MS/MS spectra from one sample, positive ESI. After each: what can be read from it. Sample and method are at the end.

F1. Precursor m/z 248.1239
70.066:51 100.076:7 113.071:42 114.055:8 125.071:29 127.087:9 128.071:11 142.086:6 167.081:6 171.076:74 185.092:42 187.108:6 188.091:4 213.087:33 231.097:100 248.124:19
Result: [M+H]+ of C9H17N3O5; a weak lead is CC(NC(CCCNC(N)=O)C(=O)O)C(=O)O or something close to it. Class: Carboxylic acids and derivatives. Elutes at 1.5 min.
Assigned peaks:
  248.124: precursor
  231.097: C9H15N2O5+ loss of NH3
  213.087: C9H13N2O4+ loss of H2O + NH3
  188.091: C8H14NO4+ loss of CH4N2O
  187.108: C8H15N2O3+ loss of CH3NO2
  185.092: C8H13N2O3+ loss of CH5NO2
  171.076: C7H11N2O3+ loss of C2H7NO2
  167.081: C8H11N2O2+ loss of CH7NO3
  142.086: C7H12NO2+
  128.071: C6H10NO2+
  127.087: C6H11N2O+
  125.071: C6H9N2O+
  114.055: C5H8NO2+
  113.071: C5H9N2O+
  100.076: C5H10NO+
  70.066: C4H8N+

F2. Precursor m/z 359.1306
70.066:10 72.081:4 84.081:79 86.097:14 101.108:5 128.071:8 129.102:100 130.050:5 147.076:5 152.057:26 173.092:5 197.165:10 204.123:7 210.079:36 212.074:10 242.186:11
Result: Fragments with one fitting formula: 173.092 C7H13N2O3+, 129.102 C6H13N2O+, 128.071 C6H10NO2+, 86.097 C5H12N+, 84.081 C5H10N+. Ranked ion formulas (unconfirmed): C12H27N2O6S2+ (83% of fragment height). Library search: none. Elutes at 1.7 min.

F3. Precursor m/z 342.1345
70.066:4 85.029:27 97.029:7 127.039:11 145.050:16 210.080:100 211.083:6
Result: Fragments with one fitting formula: 145.050 C6H9O4+, 127.039 C6H7O3+, 97.029 C5H5O2+, 85.029 C4H5O2+. Ranked ion formulas (unconfirmed): C14H25NNaO5S+ (77% of fragment height). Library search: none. Elutes at 1.5 min.

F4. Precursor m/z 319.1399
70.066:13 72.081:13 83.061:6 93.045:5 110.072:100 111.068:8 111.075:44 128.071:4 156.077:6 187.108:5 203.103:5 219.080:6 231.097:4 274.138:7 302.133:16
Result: [M+H]+ of C15H18N4O4; a weak lead is histidyltyrosine, NC(Cc1cnc[nH]1)C(=O)NC(Cc1ccc(O)cc1)C(=O)O or something close to it. Class: Carboxylic acids and derivatives. Elutes at 1.7 min.
Assigned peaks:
  203.103: C8H15N2O4+
  187.108: C8H15N2O3+
  156.077: C6H10N3O2+
  128.071: C6H10NO2+
  110.072: C5H8N3+
  93.045: C5H5N2+
  83.061: C4H7N2+
  72.081: C4H10N+
  70.066: C4H8N+

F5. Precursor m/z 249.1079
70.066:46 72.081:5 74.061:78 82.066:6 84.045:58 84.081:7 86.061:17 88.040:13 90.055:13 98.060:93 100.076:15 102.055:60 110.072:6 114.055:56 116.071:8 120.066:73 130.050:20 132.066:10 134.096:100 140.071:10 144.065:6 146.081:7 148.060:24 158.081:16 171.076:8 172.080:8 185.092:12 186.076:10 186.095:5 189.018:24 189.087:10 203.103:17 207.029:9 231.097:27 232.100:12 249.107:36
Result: Likely formula C9H16N2O6 ([M+H]+, ion C9H17N2O6+). Class: Carboxylic acids and derivatives. Elutes at 1.7 min.
Assigned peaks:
  249.107: precursor
  231.097: C9H15N2O5+ loss of H2O
  203.103: C8H15N2O4+ loss of CH2O2
  189.087: C7H13N2O4+ loss of C2H4O2
  186.076: C8H12NO4+ loss of CH5NO2
  185.092: C8H13N2O3+ loss of CH2O2 + H2O
  171.076: C7H11N2O3+ loss of C2H6O3
  158.081: C7H12NO3+ loss of C2H5NO3
  148.060: C5H10NO4+
  146.081: C6H12NO3+
  144.065: C6H10NO3+
  140.071: C7H10NO2+
  132.066: C5H10NO3+
  130.050: C5H8NO3+
  120.066: C4H10NO3+
  116.071: C5H10NO2+
  114.055: C5H8NO2+
  102.055: C4H8NO2+
  100.076: C5H10NO+
  98.060: C5H8NO+
  90.055: C3H8NO2+
  88.040: C3H6NO2+
  86.061: C4H8NO+
  84.081: C5H10N+
  84.045: C4H6NO+
  82.066: C5H8N+
  74.061: C3H8NO+
  72.081: C4H10N+
  70.066: C4H8N+

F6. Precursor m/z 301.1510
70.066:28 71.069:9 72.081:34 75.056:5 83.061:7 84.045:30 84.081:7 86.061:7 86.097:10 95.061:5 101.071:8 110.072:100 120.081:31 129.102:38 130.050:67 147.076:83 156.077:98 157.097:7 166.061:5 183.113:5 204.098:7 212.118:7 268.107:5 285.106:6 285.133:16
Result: Tentative composition C15H22N2NaO3+. The call may need more than this one scan. Elutes at 1.7 min.
Assigned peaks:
  285.133: C15H20NNaO3+•
  183.113: C9H15N2O2+
  157.097: C7H13N2O2+
  147.076: C5H11N2O3+
  130.050: C5H8NO3+
  129.102: C6H13N2O+
  120.081: C8H10N+
  101.071: C4H9N2O+
  95.061: C5H7N2+
  86.097: C5H12N+
  86.061: C4H8NO+
  84.081: C5H10N+
  84.045: C4H6NO+
  83.061: C4H7N2+
  75.056: C2H7N2O+
  72.081: C4H10N+
  70.066: C4H8N+

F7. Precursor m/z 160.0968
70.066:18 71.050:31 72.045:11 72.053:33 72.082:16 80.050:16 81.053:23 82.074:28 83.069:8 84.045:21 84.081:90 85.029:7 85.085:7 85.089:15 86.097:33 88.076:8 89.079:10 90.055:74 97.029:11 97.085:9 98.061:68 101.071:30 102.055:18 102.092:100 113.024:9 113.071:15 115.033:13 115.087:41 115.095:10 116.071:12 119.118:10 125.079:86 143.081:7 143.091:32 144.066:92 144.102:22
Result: Likely formula C7H13NO3 ([M+H]+, ion C7H14NO3+). Elutes at 1.6 min.
Assigned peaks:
  144.066: C6H10NO3+ loss of CH4
  116.071: C5H10NO2+ loss of C2H4O
  102.092: C5H12NO+ loss of C2H2O2
  102.055: C4H8NO2+ loss of C3H6O
  98.061: C5H8NO+ loss of C2H6O2
  97.029: C5H5O2+ loss of C2H9NO
  90.055: C3H8NO2+ loss of C4H6O
  88.076: C4H10NO+ loss of C3H4O2
  86.097: C5H12N+ loss of C2H2O3
  85.029: C4H5O2+ loss of C3H9NO
  84.081: C5H10N+ loss of C2H4O3
  84.045: C4H6NO+ loss of C3H8O2
  80.050: C5H6N+ loss of C2H8O3
  72.082: C4H10N+ loss of C3H4O3
  72.045: C3H6NO+ loss of C4H8O2
  71.050: C4H7O+ loss of C3H7NO2
  70.066: C4H8N+ loss of C3H6O3

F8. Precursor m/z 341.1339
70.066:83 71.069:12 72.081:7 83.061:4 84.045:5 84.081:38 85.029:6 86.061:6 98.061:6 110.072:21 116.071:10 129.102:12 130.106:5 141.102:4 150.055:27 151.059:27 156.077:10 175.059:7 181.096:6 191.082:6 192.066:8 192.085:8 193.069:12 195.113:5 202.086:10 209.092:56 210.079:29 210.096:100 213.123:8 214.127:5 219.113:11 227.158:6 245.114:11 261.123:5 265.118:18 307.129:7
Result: Mass differences fit C5H8O4 to 209.092. Fragments with one fitting formula: 156.077 C6H10N3O2+, 129.102 C6H13N2O+, 116.071 C5H10NO2+, 110.072 C5H8N3+, 98.061 C5H8NO+, 86.061 C4H8NO+, 85.029 C4H5O2+, 84.081 C5H10N+, 84.045 C4H6NO+. Formula: undetermined. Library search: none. Elutes at 1.7 min.

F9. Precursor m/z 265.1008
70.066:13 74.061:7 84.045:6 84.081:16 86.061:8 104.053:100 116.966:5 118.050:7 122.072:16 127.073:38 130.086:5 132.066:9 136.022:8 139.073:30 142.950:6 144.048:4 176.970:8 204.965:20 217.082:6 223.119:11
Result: Fragments with one fitting formula: 86.061 C4H8NO+, 84.081 C5H10N+. Formula: undetermined. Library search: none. Elutes at 1.7 min.

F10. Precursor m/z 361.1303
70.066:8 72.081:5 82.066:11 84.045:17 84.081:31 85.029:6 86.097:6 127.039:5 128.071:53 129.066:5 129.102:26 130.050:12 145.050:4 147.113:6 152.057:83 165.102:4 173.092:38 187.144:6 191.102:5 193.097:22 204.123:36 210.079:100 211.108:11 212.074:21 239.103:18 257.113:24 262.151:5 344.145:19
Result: Fragments with one fitting formula: 147.113 C6H15N2O2+, 130.050 C5H8NO3+, 129.102 C6H13N2O+, 128.071 C6H10NO2+, 86.097 C5H12N+, 84.081 C5H10N+, 84.045 C4H6NO+, 82.066 C5H8N+. Formula: undetermined. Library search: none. Elutes at 1.6 min.

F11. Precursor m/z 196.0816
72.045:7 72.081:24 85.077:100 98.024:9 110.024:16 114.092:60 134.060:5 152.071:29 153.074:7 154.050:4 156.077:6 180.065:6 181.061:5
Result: Composition C6H14NO6+; not identified further. Another ion of the same compound would help confirm this. Some main peaks are unassigned, so the spectrum may be mixed. Elutes at 1.7 min.

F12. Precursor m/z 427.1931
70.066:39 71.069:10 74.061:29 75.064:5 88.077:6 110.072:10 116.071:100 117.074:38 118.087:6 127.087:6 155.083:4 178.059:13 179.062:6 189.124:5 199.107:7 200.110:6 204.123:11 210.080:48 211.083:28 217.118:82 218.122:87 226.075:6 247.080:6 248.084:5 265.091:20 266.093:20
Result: Fragments with one fitting formula: 127.087 C6H11N2O+, 118.087 C5H12NO2+, 116.071 C5H10NO2+, 110.072 C5H8N3+. Formula: undetermined. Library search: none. Elutes at 1.7 min.

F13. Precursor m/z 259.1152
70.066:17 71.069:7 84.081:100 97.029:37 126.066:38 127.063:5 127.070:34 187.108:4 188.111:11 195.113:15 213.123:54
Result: Fragments with one fitting formula: 126.066 C5H8N3O+. Formula: undetermined. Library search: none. Elutes at 1.5 min.

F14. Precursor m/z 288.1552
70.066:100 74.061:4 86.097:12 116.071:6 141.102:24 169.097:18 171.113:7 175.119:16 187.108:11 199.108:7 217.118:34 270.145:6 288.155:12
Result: [M+H]+ of C12H21N3O5; a weak lead is Ala-Pro-Thr, CC(N)C(=O)N1CCCC1C(=O)NC(C(=O)O)C(C)O or something close to it. Elutes at 1.6 min.
Assigned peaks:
  288.155: precursor
  270.145: C12H20N3O4+ loss of H2O
  217.118: C9H17N2O4+ loss of C3H5NO
  199.108: C9H15N2O3+ loss of C3H7NO2
  187.108: C8H15N2O3+
  171.113: C8H15N2O2+
  169.097: C8H13N2O2+
  141.102: C7H13N2O+
  116.071: C5H10NO2+
  86.097: C5H12N+
  74.061: C3H8NO+
  70.066: C4H8N+
Possible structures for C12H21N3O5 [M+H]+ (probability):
  Ala-Pro-Thr, CC(N)C(=O)N1CCCC1C(=O)NC(C(=O)O)C(C)O (0.35)
  not listed (0.65)

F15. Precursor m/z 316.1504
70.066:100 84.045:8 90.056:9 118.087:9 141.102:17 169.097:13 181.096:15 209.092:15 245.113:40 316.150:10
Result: [M+H]+ of C13H21N3O6; a weak lead is Ala-Pro-Glu, CC(N)C(=O)N1CCCC1C(=O)NC(CCC(=O)O)C(=O)O or something close to it. Class: Polypeptides. Elutes at 1.7 min.
Assigned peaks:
  316.150: precursor
  245.113: C10H17N2O5+ loss of C3H5NO
  209.092: C10H13N2O3+
  169.097: C8H13N2O2+
  141.102: C7H13N2O+
  118.087: C5H12NO2+
  90.056: C3H8NO2+
  84.045: C4H6NO+
  70.066: C4H8N+
Possible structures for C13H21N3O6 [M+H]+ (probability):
  Ala-Pro-Glu, CC(N)C(=O)N1CCCC1C(=O)NC(CCC(=O)O)C(=O)O (0.67)
  not listed (0.33)

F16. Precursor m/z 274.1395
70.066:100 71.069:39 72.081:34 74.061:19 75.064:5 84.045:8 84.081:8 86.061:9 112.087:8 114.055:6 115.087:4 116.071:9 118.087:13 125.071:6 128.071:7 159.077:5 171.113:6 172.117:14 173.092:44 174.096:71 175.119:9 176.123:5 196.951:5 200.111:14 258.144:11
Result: Likely formula C11H19N3O5 ([M+H]+, ion C11H20N3O5+). Class: Carboxylic acids and derivatives. Elutes at 1.7 min.
Assigned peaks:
  173.092: C7H13N2O3+
  171.113: C8H15N2O2+
  159.077: C6H11N2O3+
  128.071: C6H10NO2+
  125.071: C6H9N2O+
  118.087: C5H12NO2+
  116.071: C5H10NO2+
  115.087: C5H11N2O+
  114.055: C5H8NO2+
  112.087: C5H10N3+
  86.061: C4H8NO+
  84.081: C5H10N+
  84.045: C4H6NO+
  74.061: C3H8NO+
  72.081: C4H10N+
  70.066: C4H8N+
Possible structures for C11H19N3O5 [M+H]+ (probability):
  Thr-Pro-Gly, CC(O)C(N)C(=O)N1CCCC1C(=O)NCC(=O)O (0.38)
  Thr-Gly-Pro, CC(O)C(N)C(=O)NCC(=O)N1CCCC1C(=O)O (0.11)
  Pro-Gly-Thr, CC(O)C(NC(=O)CNC(=O)C1CCCN1)C(=O)O (0.04)
  not listed (0.47)

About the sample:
Organism or sample type: Streptomyces clavuligerus
Genotype: wild type
Strain: ATCC 27064
Study: Streptomyces clavuligerus Lab
MassIVE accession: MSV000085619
